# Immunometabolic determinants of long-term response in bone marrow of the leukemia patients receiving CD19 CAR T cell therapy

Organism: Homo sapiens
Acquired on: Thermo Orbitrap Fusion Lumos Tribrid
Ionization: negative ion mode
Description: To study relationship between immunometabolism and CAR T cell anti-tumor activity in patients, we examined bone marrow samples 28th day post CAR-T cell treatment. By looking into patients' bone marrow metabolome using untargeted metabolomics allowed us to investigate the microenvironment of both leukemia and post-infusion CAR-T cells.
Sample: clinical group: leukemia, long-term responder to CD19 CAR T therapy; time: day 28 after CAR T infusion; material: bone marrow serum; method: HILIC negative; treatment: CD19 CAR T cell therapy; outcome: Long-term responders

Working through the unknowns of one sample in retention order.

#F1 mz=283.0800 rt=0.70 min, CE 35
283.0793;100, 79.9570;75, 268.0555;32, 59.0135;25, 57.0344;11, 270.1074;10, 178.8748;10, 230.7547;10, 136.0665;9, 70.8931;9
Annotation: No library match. No formula scored well. Fragments with one fitting formula: 59.0135 C2H3O2-, 57.0344 C3H5O-. The spectrum may be mixed.

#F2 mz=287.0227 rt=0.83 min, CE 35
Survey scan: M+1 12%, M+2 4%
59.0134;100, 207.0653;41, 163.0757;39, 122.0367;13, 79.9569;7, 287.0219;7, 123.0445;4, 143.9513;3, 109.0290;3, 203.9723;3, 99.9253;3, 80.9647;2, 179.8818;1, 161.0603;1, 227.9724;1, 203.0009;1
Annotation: Tentative composition C11H11O7S-. Another ion of the same compound would help confirm this.
Assigned peaks: 287.0219: C11H11O7S- (precursor) | 207.0653: C11H11O4- | 163.0757: C10H11O2- | 122.0367: C7H6O2-• | 59.0134: C2H3O2-

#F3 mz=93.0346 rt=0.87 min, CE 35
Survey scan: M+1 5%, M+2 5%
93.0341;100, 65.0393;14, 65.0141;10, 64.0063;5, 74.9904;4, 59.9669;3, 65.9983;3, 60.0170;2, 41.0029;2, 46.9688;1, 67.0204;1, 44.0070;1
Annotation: C6H5O-; most likely C6H6O as [M-H]-. No structure assigned.
